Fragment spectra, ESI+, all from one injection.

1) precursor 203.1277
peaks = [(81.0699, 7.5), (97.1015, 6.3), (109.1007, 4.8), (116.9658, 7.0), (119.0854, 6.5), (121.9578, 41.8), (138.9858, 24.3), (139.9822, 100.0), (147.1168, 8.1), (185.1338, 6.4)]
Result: Low-mass fragments fit 97.1015 C7H13+, 81.0699 C6H9+. Eluted at 4.1 min.

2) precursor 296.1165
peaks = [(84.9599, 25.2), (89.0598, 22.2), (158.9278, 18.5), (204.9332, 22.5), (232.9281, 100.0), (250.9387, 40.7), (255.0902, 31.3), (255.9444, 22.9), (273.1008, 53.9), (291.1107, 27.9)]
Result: Low-mass fragments fit 89.0598 C4H9O2+. Often a marker: 89.0598 (polyethylene glycol unit); isomers are possible. Eluted at 4.2 min.

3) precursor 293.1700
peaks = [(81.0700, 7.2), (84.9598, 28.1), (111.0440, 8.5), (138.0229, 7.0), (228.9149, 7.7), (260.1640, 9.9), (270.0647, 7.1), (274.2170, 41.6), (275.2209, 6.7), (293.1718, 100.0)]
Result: Low-mass fragments fit 81.0700 C6H9+. Eluted at 4.2 min.

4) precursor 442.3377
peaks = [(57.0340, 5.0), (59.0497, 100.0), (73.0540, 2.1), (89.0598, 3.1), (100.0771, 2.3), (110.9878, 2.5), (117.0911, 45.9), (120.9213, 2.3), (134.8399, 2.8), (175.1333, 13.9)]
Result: Main product ions: 175.1333 C9H19O3+, 117.0911 C6H13O2+, 59.0497 C3H7O+, 57.0340 C3H5O+. Likely PPG (7), CC(O)COC(C)COC(C)COC(C)COC(C)COC(C)COC(C)CO (C21H44O8, [M+NH4]+). Class: Organooxygen compounds. Confidence 0.85. Eluted at 4.2 min.
Chance of each structure for C21H44O8 [M+NH4]+: PPG (7), CC(O)COC(C)COC(C)COC(C)COC(C)COC(C)COC(C)CO: 0.85; CC(O)COCC(C)OCC(C)OCC(C)OCC(C)OCC(C)OCC(C)O: 0.03; other: 0.12

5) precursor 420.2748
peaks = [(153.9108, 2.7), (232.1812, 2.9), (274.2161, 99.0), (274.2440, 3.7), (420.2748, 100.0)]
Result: Tentative composition C24H38NO5+. Confidence 0.81. Eluted at 4.2 min.

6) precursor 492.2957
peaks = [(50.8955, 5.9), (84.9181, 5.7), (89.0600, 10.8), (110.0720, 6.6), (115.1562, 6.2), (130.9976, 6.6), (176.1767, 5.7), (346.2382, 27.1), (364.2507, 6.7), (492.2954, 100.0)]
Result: Peaks explained: 346.2382 C21H32NO3+, 130.9976 C4H3O5+. Tentative composition C27H42NO7+. Confidence 0.68. Eluted at 4.2 min.

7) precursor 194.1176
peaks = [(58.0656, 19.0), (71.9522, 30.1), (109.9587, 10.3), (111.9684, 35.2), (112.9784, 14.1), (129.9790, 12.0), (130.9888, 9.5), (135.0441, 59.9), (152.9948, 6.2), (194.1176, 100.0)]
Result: Peaks explained: 135.0441 C8H7O2+, 58.0656 C3H8N+. C11H16NO2+; most likely C11H16NO2 as [M]+. No structure assigned. Eluted at 4.3 min.

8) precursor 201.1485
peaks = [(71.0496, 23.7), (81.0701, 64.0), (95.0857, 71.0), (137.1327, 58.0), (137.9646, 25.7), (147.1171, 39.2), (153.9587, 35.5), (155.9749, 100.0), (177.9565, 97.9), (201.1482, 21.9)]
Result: Peaks explained: 147.1171 C11H15+, 137.1327 C10H17+, 95.0857 C7H11+, 81.0701 C6H9+. C11H21O3+; most likely C11H20O3 as [M+H]+. No structure assigned. Eluted at 4.3 min.

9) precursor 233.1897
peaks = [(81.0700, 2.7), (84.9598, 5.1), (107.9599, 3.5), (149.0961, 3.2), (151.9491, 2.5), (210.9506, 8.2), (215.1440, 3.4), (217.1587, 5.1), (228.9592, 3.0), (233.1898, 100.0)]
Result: Tentative composition C16H25O+. This scan alone may not settle the call. Eluted at 4.3 min.

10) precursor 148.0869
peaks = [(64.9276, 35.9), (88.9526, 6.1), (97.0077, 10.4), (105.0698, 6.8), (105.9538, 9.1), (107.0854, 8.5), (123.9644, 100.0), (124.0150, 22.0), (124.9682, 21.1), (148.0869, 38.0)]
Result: Tentative composition C8H10N3+. This spectrum alone may not be enough to confirm it. Some main peaks are unassigned, so the spectrum may be mixed. Eluted at 4.3 min.

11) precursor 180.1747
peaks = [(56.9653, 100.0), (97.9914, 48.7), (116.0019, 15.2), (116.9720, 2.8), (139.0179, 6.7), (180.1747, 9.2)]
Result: The ion is C12H22N+. May be an in-source fragment. Some main peaks are unassigned, so the spectrum may be mixed. Eluted at 4.3 min.

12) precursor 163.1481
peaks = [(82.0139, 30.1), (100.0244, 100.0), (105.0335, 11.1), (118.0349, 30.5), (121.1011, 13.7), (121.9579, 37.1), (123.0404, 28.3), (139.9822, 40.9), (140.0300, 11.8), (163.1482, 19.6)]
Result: The ion is C12H19+. May be an in-source fragment. Some main peaks are unassigned, so the spectrum may be mixed. Eluted at 4.3 min.

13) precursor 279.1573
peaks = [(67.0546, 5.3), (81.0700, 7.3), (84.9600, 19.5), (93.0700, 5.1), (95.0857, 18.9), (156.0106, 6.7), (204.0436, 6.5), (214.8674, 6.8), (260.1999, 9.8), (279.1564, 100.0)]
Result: Tentative composition C14H24NaO4+. This scan alone may not settle the call. Eluted at 4.3 min.

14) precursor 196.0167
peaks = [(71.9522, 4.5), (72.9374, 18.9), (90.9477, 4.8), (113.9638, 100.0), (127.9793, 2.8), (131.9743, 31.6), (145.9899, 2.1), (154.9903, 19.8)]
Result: Likely inorganic or metal-containing ion. Confidence 0.80. Eluted at 4.3 min.

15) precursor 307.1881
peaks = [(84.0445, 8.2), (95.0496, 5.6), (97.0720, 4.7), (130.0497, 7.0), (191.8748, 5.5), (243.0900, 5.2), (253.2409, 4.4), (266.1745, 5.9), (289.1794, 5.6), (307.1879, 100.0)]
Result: Tentative composition C16H28NaO4+. Another ion of the same compound would help confirm this. Eluted at 4.3 min.

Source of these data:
Sample origin: Mus musculus
MS platform: Q Exactive
Material: serum
Method: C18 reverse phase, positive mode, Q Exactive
Treatment: sleep deprivation
Extract: methanol-water (4:1)
Strain: C57BL/6N
Dataset: ONR Primary - plasma
Accession: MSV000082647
